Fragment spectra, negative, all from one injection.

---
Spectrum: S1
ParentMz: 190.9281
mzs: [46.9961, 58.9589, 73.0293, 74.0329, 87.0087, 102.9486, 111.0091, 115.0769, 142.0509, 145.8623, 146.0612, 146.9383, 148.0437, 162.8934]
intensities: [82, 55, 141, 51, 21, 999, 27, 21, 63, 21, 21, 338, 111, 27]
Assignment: Likely inorganic or metal-containing ion. Observed at 3.4 min. CE 30.

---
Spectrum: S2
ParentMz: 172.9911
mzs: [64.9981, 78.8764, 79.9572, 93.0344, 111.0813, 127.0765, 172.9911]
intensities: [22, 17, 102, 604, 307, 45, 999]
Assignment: [M-H]- of C6H6O4S, probably Phenylsulfate, O=S(=O)(O)Oc1ccccc1. Likely class: Organic sulfuric acids and derivatives. Observed at 3.4 min. CE 30.
Peak assignments: m/z 93.0344 C6H5O- from *Oc1ccccc1 | m/z 172.9911 C6H5O4S- precursor
Structure candidates for C6H6O4S [M-H]-, most likely first: 0.89 Phenylsulfate, O=S(=O)(O)Oc1ccccc1 | 0.11 not listed

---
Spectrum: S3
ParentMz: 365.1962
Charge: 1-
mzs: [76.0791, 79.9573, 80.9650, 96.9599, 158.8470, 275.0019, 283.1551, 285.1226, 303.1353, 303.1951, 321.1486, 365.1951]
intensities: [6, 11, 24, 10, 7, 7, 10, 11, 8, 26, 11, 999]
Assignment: Ion formula probably C20H29O6-. A better scan would help confirm this. Observed at 3.4 min. CE 30.

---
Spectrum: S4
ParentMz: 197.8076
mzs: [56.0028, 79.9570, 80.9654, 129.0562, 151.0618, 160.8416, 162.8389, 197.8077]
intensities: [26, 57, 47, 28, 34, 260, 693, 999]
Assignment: Likely inorganic or metal-containing ion. Observed at 3.4 min. CE 30.

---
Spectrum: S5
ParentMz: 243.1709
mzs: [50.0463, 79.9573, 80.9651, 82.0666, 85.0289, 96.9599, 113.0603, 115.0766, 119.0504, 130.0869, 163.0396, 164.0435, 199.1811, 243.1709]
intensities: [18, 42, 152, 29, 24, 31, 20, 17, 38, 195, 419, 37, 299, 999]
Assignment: C12H23N2O3-; most likely C12H24N2O3 as [M-H]-. No structure assigned. Observed at 3.4 min. CE 30.

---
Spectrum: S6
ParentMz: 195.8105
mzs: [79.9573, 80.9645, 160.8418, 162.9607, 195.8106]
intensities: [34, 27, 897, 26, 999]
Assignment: Likely inorganic or metal-containing ion. Observed at 3.4 min. CE 30.

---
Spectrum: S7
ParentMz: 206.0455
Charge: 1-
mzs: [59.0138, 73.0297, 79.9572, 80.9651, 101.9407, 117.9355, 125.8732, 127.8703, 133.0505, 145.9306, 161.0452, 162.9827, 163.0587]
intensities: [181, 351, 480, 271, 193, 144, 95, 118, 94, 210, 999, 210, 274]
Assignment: Unassigned. Observed at 3.4 min. CE 30.

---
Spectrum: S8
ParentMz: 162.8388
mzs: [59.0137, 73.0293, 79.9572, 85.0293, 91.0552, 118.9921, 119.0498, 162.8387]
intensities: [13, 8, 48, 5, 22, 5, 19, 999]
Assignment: No annotation. Observed at 3.4 min. CE 30.

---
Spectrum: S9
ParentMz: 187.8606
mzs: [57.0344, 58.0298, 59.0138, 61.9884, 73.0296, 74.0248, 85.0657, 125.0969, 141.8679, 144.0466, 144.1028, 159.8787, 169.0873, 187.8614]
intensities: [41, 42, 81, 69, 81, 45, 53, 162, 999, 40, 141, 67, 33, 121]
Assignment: Likely inorganic or metal-containing ion. The spectrum may be mixed. Observed at 3.4 min. CE 30.

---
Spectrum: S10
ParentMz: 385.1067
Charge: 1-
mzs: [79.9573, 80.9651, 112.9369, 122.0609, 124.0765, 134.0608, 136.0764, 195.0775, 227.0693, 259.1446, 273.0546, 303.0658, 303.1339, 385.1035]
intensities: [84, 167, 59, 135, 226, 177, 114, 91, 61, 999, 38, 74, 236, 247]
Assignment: Candidate ion formulas, none certain: C16H21N2O7S-, score 0.73. Top candidate: [M-H]- of C16H22N2O7S. Assuming C16H21N2O7S-: fragment formulas: 303.1339 C16H19N2O4-, 303.0658 C11H15N2O6S-, 259.1446 C15H19N2O2-, 227.0693 C6H15N2O5S-, 195.0775 C9H11N2O3-, 136.0764 C8H10NO-, 134.0608 C8H8NO-, 124.0765 C7H10NO-, 122.0609 C7H8NO-, 80.9651 HO3S-. Observed at 3.4 min. CE 30.

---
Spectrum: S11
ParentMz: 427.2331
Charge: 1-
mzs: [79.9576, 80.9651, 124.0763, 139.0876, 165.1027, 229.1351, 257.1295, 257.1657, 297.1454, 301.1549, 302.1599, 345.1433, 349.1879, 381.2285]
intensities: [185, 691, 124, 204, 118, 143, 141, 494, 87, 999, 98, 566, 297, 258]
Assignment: Precursor loses CH2O2 to 381.2285. Observed at 3.4 min. CE 30.

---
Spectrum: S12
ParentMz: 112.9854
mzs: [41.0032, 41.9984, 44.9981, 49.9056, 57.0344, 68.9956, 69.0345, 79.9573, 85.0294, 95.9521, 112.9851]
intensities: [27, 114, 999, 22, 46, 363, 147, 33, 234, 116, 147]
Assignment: C2F3O2-; most likely C2HF3O2 as [M-H]-. No structure assigned. The spectrum may be mixed. Observed at 3.4 min. CE 30.

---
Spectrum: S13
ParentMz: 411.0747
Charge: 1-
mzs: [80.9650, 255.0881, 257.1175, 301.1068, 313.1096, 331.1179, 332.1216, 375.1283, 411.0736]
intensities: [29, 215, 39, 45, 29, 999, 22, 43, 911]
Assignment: C18H19O9S-; most likely C18H20O9S as [M-H]-. No structure assigned. Observed at 3.4 min. CE 30.
Peak assignments: m/z 301.1068 C17H17O5- | m/z 331.1179 C18H19O6- | m/z 411.0736 C18H19O9S- precursor
Structure candidates for C18H20O9S [M-H]-, most likely first: 0.08 COc1ccc(C2Oc3cc(OS(=O)(=O)O)cc(OC)c3CC2O)cc1OC | 0.05 O=C(O)CCc1ccc(OS(=O)(=O)O)c(-c2cc(CC(O)CO)ccc2O)c1 (in silico) | 0.03 O=S(=O)(O)Oc1cc(C2Oc3c(O)cc(CCCO)cc3C2CO)ccc1O (in silico) | 0.84 not listed

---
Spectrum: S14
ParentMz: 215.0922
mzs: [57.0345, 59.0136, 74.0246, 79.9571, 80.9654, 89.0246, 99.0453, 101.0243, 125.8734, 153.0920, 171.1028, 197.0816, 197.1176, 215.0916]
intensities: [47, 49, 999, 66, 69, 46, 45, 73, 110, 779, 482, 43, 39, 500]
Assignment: C10H15O5-; most likely C10H16O5 as [M-H]-. No structure assigned. Observed at 3.4 min. CE 30.
Peak assignments: m/z 57.0345 C3H5O- | m/z 59.0136 C2H3O2- | m/z 89.0246 C3H5O3- | m/z 99.0453 C5H7O2- | m/z 101.0243 C4H5O3- | m/z 153.0920 C9H13O2- | m/z 171.1028 C9H15O3- | m/z 197.0816 C10H13O4- | m/z 215.0916 C10H15O5- precursor

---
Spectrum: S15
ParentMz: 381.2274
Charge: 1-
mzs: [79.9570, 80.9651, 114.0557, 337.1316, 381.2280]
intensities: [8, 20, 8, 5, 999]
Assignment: Ion formula probably C21H33O6-. Observed at 3.4 min. CE 30.

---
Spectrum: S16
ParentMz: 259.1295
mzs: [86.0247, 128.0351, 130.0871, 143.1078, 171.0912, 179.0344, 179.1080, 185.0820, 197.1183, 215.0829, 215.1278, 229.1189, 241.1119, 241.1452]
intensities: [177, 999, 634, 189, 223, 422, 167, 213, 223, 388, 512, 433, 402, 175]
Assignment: Ion formula probably C11H19N2O5-. Likely class: Carboxylic acids and derivatives. The spectrum may be mixed. Observed at 3.4 min. CE 30.
Peak assignments: m/z 86.0247 C3H4NO2- | m/z 128.0351 C5H6NO3- | m/z 130.0871 C6H12NO2- | m/z 143.1078 C8H15O2- | m/z 185.0820 C9H13O4- | m/z 229.1189 C10H17N2O4-
Structure candidates for C11H20N2O5 [M-H]-, most likely first: 0.15 gamma-Glu-Ile, CCC(C)C(NC(=O)CCC(N)C(=O)O)C(=O)O | 0.05 gamma-Glutamylleucine, CC(C)CC(NC(=O)CCC(N)C(=O)O)C(=O)O | 0.80 not listed

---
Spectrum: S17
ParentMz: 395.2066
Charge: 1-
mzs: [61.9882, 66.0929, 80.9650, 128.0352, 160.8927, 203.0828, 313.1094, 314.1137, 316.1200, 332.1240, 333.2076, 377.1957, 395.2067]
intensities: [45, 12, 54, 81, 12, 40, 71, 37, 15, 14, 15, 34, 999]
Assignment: Ion formula probably C21H31O7-. Observed at 3.4 min. CE 30.

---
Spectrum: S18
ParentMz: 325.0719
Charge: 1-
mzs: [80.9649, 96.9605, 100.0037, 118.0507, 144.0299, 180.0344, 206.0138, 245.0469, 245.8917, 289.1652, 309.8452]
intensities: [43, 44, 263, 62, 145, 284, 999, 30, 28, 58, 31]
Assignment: [M-H]- of C11H14N6O4S; a weak lead is CSc1nc(NC(=O)NC(C(=O)O)C(C)O)c2[nH]cnc2n1 or something close to it. Likely class: Carboxylic acids and derivatives. Observed at 3.4 min. CE 30.
Peak assignments: m/z 80.9649 HO3S- | m/z 96.9605 HO4S- | m/z 100.0037 C3H2NO3- | m/z 118.0507 C4H8NO3- | m/z 144.0299 C5H6NO4- | m/z 180.0344 C6H6N5S- | m/z 206.0138 C7H4N5OS-
Structure candidates for C11H14N6O4S [M-H]-, most likely first: 0.40 CSc1nc(NC(=O)NC(C(=O)O)C(C)O)c2[nH]cnc2n1 | 0.60 not listed

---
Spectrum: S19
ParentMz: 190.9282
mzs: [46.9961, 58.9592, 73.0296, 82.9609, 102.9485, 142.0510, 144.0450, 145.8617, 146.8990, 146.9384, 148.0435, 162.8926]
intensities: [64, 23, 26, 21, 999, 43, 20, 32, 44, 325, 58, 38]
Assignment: Likely inorganic or metal-containing ion. Observed at 3.4 min. CE 30.

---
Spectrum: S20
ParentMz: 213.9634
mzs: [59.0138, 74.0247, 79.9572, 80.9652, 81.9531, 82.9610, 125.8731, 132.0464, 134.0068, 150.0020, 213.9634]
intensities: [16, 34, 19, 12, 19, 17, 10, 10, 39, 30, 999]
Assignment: C7H4NO3S2-; most likely C7H5NO3S2 as [M-H]-. No structure assigned. Observed at 3.5 min. CE 30.

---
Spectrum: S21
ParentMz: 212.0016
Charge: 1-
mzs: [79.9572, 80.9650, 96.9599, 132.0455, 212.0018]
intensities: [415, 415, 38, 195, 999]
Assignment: [M-H]- of C8H7NO4S; best candidate, uncertain: Indoxyl sulfate, O=S(=O)(O)Oc1c[nH]c2ccccc12. Likely class: Organic sulfuric acids and derivatives. Observed at 3.5 min. CE 30.
Peak assignments: m/z 80.9650 HO3S- | m/z 96.9599 HO4S- | m/z 132.0455 C8H6NO- | m/z 212.0018 C8H6NO4S- precursor
Structure candidates for C8H7NO4S [M-H]-, most likely first: 0.65 Indoxyl sulfate, O=S(=O)(O)Oc1c[nH]c2ccccc12 | 0.03 O=S(=O)(O)Oc1ccc2[nH]ccc2c1 (in silico) | 0.32 not listed

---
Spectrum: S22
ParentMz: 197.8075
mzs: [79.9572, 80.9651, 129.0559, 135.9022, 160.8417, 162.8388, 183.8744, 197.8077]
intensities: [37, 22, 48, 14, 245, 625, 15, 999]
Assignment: Likely inorganic or metal-containing ion. A better scan would help confirm this. Observed at 3.5 min. CE 30.

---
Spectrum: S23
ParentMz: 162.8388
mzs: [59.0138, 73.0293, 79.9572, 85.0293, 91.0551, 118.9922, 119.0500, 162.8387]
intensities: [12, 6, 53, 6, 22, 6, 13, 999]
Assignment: Unknown. Observed at 3.5 min. CE 30.

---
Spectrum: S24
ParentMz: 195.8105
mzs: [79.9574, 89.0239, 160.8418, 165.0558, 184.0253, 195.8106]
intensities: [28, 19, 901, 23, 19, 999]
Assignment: Likely inorganic or metal-containing ion. Observed at 3.5 min. CE 30.

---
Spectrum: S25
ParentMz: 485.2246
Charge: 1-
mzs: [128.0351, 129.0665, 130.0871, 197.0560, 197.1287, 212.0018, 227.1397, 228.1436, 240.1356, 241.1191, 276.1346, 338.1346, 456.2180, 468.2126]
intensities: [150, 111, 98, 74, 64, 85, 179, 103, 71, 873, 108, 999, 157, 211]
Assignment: C21H33N4O9-; most likely C21H34N4O9 as [M-H]-. No structure assigned. A better scan would help confirm this. Observed at 3.5 min. CE 30.
Peak assignments: m/z 128.0351 C5H6NO3- | m/z 129.0665 C5H9N2O2- | m/z 130.0871 C6H12NO2- | m/z 197.0560 C8H9N2O4- | m/z 197.1287 C10H17N2O2- | m/z 227.1397 C11H19N2O3- | m/z 240.1356 C11H18N3O3- | m/z 241.1191 C11H17N2O4- | m/z 276.1346 C14H18N3O3- | m/z 338.1346 C15H20N3O6-

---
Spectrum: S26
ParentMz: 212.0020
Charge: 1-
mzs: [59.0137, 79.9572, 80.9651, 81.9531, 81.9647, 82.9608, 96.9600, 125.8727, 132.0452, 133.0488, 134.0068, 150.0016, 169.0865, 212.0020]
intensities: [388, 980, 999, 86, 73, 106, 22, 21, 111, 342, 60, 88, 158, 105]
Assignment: [M-H]- of C8H7NO4S, probably Indoxyl sulfate, O=S(=O)(O)Oc1c[nH]c2ccccc12. Likely class: Organic sulfuric acids and derivatives. Observed at 3.5 min. CE 30.
Peak assignments: m/z 59.0137 C2H3O2- | m/z 80.9651 HO3S- | m/z 132.0452 C8H6NO- from *Oc1c[nH]c2ccccc12 | m/z 134.0068 C7H4NS- | m/z 150.0016 C7H4NOS- | m/z 212.0020 C8H6NO4S- precursor
Structure candidates for C8H7NO4S [M-H]-, most likely first: 0.84 Indoxyl sulfate, O=S(=O)(O)Oc1c[nH]c2ccccc12 | 0.16 not listed

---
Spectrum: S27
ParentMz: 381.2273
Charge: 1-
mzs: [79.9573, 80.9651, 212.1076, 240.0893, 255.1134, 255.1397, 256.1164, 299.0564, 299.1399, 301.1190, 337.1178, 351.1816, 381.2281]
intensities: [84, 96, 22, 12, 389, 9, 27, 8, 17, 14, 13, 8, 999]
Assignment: Ion formula probably C21H33O6-. Another ion of the same compound would help confirm this. Observed at 3.5 min. CE 30.

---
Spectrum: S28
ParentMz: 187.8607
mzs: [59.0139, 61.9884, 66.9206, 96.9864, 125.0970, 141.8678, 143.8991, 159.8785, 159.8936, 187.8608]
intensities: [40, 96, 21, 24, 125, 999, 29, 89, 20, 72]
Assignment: Likely inorganic or metal-containing ion. Observed at 3.5 min. CE 30.

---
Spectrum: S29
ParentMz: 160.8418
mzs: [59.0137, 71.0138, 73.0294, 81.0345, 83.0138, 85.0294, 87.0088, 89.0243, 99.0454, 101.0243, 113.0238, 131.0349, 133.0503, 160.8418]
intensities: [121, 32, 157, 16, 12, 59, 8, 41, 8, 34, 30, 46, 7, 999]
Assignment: Unknown. Observed at 3.5 min. CE 30.

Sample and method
Source: Mus musculus
Acquired on: Thermo Orbitrap Exploris 120
This injection: strain: C57BL/6J; dose: 0 mg/kg; extract: 80% methanol-water; material: ileal contents; treatment: saline control (gavage); time: 8 weeks
Dataset: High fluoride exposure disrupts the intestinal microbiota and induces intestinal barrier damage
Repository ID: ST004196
